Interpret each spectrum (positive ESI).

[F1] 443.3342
# major (>50%)
443.3318 [precursor]
# moderate (15-50%)
71.0857 [C5H11+] 45.0336 [C2H5O+]
# minor (<15%)
314.3435 314.2819 262.8469 45.0691
Identity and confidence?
Tentative composition C23H48NaO6+. This scan alone may not settle the call. RT = 5.7 min.
Chance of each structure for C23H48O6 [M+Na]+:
- 2-[2-[2-[2-(2-tridecoxyethoxy)ethoxy]ethoxy]ethoxy]ethanol, CCCCCCCCCCCCCOCCOCCOCCOCCOCCO (0.15)
- none of these (0.85)

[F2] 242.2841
# major (>50%)
55.0544 [C4H7+] 41.0380 [C3H5+]
# minor (<15%)
230.8813 215.6026 69.1626 64.1583 64.1495 41.0717
Best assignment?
Composition C16H36N+; not identified further. Class: Organonitrogen compounds. RT = 5.9 min

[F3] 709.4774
# major (>50%)
709.4769 [precursor] 597.4822
# minor (<15%)
705.9061 704.8954 686.7758 615.4653 611.4639 611.4173 598.9383 598.4832 597.9236 597.8738 597.8495 597.5997 595.4648 575.5031 574.4901 429.2361 322.1599 253.1287 244.1606 230.1414 186.2194 151.1481 [C11H19+] 140.0661 134.9808 [CH5NaO4P+]
What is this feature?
Tentatively CCCCCC=CCC=CCCCCCCCC(=O)OC(COC(=O)CCCCCCCCCCCCCCC)COP(=O)(O)OC or a related isomer (C38H71O8P, [M+Na]+). Class: Glycerophospholipids. RT = 5.9 min.
Chance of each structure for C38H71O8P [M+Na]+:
- CCCCCC=CCC=CCCCCCCCC(=O)OC(COC(=O)CCCCCCCCCCCCCCC)COP(=O)(O)OC (0.54)
- CCCC=CCC=CCCCCCCCC(=O)OC(COC(=O)CCCCCCCCCCCCCCCCC)COP(=O)(O)OC (0.05)
- none of these (0.41)

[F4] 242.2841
# major (>50%)
43.0536 [C3H7+]
# moderate (15-50%)
41.0397 [C3H5+]
# minor (<15%)
43.0892 41.0708
Annotation?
Composition C16H36N+; not identified further. Class: Organonitrogen compounds. RT = 5.9 min

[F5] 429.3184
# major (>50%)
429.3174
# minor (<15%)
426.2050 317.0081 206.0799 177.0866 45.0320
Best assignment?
Tentative composition C22H46NaO6+. This scan alone may not settle the call. RT = 6.2 min

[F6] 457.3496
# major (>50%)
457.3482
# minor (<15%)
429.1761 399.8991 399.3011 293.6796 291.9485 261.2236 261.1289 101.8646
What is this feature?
Tentative composition C24H50NaO6+. This scan alone may not settle the call. RT = 6.3 min

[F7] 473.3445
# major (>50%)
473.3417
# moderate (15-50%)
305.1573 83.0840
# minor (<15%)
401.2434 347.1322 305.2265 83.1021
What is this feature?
Tentative composition C24H50NaO7+. This scan alone may not settle the call. RT = 6.7 min

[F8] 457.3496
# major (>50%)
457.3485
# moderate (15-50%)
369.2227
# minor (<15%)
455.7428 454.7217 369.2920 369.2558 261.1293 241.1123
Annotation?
Tentative composition C24H50NaO6+. This scan alone may not settle the call. RT = 6.7 min

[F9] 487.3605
# major (>50%)
487.3601 [precursor]
# moderate (15-50%)
305.1545 [C12H26NaO7+]
# minor (<15%)
485.0610 464.4817 341.1855 327.7164 305.2388 305.2154 263.2724 [C19H35+]
Best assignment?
Tentatively CCCCCCCCCCCCCOCCOCCOCCOCCOCCOCCO or a related isomer (C25H52O7, [M+Na]+). This scan alone may not settle the call. RT = 6.7 min.
Chance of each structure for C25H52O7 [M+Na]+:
- CCCCCCCCCCCCCOCCOCCOCCOCCOCCOCCO (0.50)
- CC(C)CCCCCCCCCCOCCOCCOCCOCCOCCOCCO (0.03)
- none of these (0.47)

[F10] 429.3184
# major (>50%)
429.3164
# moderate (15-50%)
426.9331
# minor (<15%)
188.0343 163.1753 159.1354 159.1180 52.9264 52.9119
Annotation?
Tentative composition C22H46NaO6+. This scan alone may not settle the call. RT = 6.9 min

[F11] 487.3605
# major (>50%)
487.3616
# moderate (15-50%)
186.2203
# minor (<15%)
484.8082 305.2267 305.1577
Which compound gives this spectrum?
Tentative composition C25H52NaO7+. This scan alone may not settle the call. RT = 7.4 min

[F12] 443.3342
# major (>50%)
443.3329 [precursor]
# moderate (15-50%)
261.1316 [C10H22NaO6+] 76.0103 45.0344 [C2H5O+]
# minor (<15%)
441.2973 372.3558 92.9082 76.0451 76.0270 45.0597 45.0482
What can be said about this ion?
Tentative composition C23H48NaO6+. This scan alone may not settle the call. RT = 7.4 min.
Chance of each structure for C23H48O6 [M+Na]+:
- 2-[2-[2-[2-(2-tridecoxyethoxy)ethoxy]ethoxy]ethoxy]ethanol, CCCCCCCCCCCCCOCCOCCOCCOCCOCCO (0.22)
- CC(C)CCCCCCCCCCOCCOCCOCCOCCOCCO (0.05)
- CCCCCCCCCC(CCC)OCCOCCOCCOCCOCCO (0.03)
- none of these (0.70)

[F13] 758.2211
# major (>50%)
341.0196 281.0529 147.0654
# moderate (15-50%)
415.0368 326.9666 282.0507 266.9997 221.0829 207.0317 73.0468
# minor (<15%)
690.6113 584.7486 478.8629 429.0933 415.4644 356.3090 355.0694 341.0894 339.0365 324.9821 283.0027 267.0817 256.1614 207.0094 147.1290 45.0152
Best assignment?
Likely siloxane background ion. RT = 7.4 min

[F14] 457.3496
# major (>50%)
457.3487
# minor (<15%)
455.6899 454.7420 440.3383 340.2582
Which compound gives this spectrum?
Tentative composition C24H50NaO6+. This scan alone may not settle the call. RT = 7.4 min

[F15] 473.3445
# major (>50%)
473.3454 [precursor]
# moderate (15-50%)
127.0373 [C4H8NaO3+]
# minor (<15%)
305.1543 [C12H26NaO7+] 217.1050 212.1486 129.9651 127.0973
What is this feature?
Tentatively Hexaethylene glycol monododecyl ether, CCCCCCCCCCCCOCCOCCOCCOCCOCCOCCO or a related isomer (C24H50O7, [M+Na]+). This scan alone may not settle the call. RT = 7.5 min.
Chance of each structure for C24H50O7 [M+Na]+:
- Hexaethylene glycol monododecyl ether, CCCCCCCCCCCCOCCOCCOCCOCCOCCOCCO (0.66)
- none of these (0.34)

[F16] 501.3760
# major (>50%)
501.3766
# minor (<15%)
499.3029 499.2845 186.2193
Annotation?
Tentative composition C26H54NaO7+. This scan alone may not settle the call. RT = 7.5 min

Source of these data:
Species: Thapsia garganica
Preparation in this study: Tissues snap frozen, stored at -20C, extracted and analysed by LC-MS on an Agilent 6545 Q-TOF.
Data set: Thapsia Chemical Defense
